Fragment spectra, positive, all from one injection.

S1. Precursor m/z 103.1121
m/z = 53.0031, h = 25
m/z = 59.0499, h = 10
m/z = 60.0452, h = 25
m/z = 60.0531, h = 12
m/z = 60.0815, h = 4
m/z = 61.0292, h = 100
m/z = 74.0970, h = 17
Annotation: Fragments with one fitting formula: 74.0970 C4H12N+. Elutes at 18.3 min.

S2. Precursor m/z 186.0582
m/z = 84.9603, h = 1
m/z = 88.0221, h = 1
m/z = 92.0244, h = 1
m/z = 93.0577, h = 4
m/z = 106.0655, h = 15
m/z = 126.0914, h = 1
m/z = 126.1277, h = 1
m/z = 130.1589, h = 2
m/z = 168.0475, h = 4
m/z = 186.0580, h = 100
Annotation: Best ion formula, uncertain: C8H12NO2S+. Estimated probability 0.62. Elutes at 18.2 min.
Peak assignments: 88.0221 C3H6NS+ (C5H6O2 lost); 93.0577 C6H7N+•; 106.0655 C7H8N+ (CH4O2S lost); 126.0914 C7H12NO+ (COS lost); 168.0475 C8H10NOS+ (H2O lost); 186.0580 precursor

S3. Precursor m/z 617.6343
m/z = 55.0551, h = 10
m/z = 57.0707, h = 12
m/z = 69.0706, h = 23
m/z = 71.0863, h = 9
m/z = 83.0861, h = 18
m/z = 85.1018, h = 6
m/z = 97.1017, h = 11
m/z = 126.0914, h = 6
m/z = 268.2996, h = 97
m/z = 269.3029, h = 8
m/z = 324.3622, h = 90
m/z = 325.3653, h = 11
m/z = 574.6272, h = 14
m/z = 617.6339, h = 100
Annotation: Best ion formula, uncertain: C41H81N2O+. Elutes at 18.4 min.

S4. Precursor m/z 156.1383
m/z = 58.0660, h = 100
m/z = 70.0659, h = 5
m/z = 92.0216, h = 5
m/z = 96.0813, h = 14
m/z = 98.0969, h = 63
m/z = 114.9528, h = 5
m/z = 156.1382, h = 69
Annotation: Tentatively Triacetonamine, CC1(C)CC(=O)CC(C)(C)N1 (C9H17NO, [M+H]+). Estimated probability 0.66. Elutes at 18.2 min.
Ranked candidates for C9H17NO [M+H]+: Triacetonamine, CC1(C)CC(=O)CC(C)(C)N1 66%; something else 34%
Peak assignments: 58.0660 C3H8N+ (C6H10O lost); 70.0659 C4H8N+ (C5H10O lost); 96.0813 C6H10N+ (C3H8O lost); 98.0969 C6H12N+ (C3H6O lost); 156.1382 precursor

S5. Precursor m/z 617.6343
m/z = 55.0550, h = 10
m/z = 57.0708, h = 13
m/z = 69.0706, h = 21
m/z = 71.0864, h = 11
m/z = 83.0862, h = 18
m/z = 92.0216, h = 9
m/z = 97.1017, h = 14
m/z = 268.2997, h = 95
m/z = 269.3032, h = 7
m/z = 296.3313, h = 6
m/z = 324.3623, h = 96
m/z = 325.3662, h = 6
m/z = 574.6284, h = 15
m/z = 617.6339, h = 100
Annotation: Best ion formula, uncertain: C41H81N2O+. Elutes at 18.3 min.

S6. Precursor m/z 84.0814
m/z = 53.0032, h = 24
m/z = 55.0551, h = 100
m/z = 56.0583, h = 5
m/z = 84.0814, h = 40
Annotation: Best ion formula, uncertain: C5H10N+. Estimated probability 0.85. Elutes at 18.2 min.
Peak assignments: 55.0551 C4H7+ (CH3N lost); 84.0814 precursor

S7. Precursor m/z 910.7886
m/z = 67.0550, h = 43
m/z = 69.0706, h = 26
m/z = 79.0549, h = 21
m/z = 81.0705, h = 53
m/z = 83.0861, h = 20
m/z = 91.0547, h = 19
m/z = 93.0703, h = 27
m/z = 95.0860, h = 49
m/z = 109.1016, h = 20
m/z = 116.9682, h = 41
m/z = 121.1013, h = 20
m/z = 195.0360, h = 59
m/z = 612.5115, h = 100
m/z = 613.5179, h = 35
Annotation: Best ion formula, uncertain: C58H104NO6+. Elutes at 18.2 min.
Peak assignments: 67.0550 C5H7+; 69.0706 C5H9+; 79.0549 C6H7+; 81.0705 C6H9+; 83.0861 C6H11+; 91.0547 C7H7+; 93.0703 C7H9+; 95.0860 C7H11+; 109.1016 C8H13+; 121.1013 C9H13+; 612.5115 C40H68O4+•

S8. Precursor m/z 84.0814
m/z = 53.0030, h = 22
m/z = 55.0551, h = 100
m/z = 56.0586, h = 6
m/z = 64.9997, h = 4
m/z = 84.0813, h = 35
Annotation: Best ion formula, uncertain: C5H10N+. Estimated probability 0.85. Elutes at 18.4 min.
Peak assignments: 55.0551 C4H7+ (CH3N lost); 84.0813 precursor

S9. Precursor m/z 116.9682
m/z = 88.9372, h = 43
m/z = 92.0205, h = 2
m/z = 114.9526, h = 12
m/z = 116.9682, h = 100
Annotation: Likely inorganic or metal-containing ion. Estimated probability 0.80. Elutes at 18.3 min.

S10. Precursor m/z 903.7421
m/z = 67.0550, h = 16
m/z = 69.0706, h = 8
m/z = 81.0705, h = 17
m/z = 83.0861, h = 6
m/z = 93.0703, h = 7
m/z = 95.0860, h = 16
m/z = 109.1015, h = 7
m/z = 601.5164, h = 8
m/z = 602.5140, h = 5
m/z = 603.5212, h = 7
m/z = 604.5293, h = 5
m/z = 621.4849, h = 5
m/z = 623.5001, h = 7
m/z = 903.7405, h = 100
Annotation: Best ion formula, uncertain: C57H100NaO6+. Estimated probability 0.70. Elutes at 18.3 min.
Peak assignments: 67.0550 C5H7+; 69.0706 C5H9+; 81.0705 C6H9+; 83.0861 C6H11+; 93.0703 C7H9+; 95.0860 C7H11+; 109.1015 C8H13+; 903.7405 precursor

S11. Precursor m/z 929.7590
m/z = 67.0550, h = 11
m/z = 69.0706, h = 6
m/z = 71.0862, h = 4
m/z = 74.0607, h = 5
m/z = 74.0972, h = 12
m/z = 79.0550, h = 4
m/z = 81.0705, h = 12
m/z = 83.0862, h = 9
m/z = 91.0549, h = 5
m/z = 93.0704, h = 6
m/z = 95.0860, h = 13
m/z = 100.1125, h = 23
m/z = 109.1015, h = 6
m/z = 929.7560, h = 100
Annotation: Best ion formula, uncertain: C59H102NaO6+. Likely class: Glycerolipids. Estimated probability 0.83. Elutes at 18.4 min.
Peak assignments: 67.0550 C5H7+; 69.0706 C5H9+; 71.0862 C5H11+; 79.0550 C6H7+; 81.0705 C6H9+; 83.0862 C6H11+; 91.0549 C7H7+; 93.0704 C7H9+; 95.0860 C7H11+; 109.1015 C8H13+; 929.7560 precursor

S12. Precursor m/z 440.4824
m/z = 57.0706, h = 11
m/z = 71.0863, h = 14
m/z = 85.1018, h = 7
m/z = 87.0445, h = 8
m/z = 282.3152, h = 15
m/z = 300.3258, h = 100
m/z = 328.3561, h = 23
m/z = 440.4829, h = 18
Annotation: The ion is C29H62NO+. Elutes at 18.3 min.

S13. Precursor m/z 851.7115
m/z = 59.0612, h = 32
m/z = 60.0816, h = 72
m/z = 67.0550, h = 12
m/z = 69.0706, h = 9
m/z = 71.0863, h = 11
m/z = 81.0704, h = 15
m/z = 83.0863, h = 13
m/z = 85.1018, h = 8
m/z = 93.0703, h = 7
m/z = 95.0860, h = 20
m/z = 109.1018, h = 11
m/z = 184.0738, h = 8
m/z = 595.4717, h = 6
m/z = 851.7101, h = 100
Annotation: Best ion formula, uncertain: C53H96NaO6+. Estimated probability 0.59. Elutes at 18.4 min.
Peak assignments: 67.0550 C5H7+; 69.0706 C5H9+; 71.0863 C5H11+; 81.0704 C6H9+; 83.0863 C6H11+; 85.1018 C6H13+; 93.0703 C7H9+; 95.0860 C7H11+; 109.1018 C8H13+; 184.0738 C9H12O4+•; 595.4717 C37H64NaO4+; 851.7101 precursor

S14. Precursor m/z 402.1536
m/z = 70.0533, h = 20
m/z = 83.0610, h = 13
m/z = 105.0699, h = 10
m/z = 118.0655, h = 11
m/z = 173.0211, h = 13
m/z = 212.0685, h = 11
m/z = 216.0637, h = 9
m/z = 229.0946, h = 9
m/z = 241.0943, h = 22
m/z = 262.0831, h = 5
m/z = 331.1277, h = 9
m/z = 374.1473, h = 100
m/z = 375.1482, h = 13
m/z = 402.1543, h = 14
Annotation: Fragments with one fitting formula: 118.0655 C8H8N+, 105.0699 C8H9+, 83.0610 C4H7N2+. Formula candidates: C15H22ClN9NaO+ (87% of fragment height). Elutes at 18.3 min.

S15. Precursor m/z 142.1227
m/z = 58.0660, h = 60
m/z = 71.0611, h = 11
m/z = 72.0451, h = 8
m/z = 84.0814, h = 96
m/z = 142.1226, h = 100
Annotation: C8H16NO+; most likely C8H15NO as [M+H]+. No structure assigned. Estimated probability 0.72. Elutes at 18.4 min.
Peak assignments: 58.0660 C3H8N+ (C5H8O lost); 72.0451 C3H6NO+ (C5H10 lost); 84.0814 C5H10N+ (C3H6O lost); 142.1226 precursor

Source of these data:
Organism: Homo sapiens
MS platform: Q-Exactive MS
Study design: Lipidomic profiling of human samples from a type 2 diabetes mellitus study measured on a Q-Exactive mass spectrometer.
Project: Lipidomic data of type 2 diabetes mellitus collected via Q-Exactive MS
Tags: metabolomics
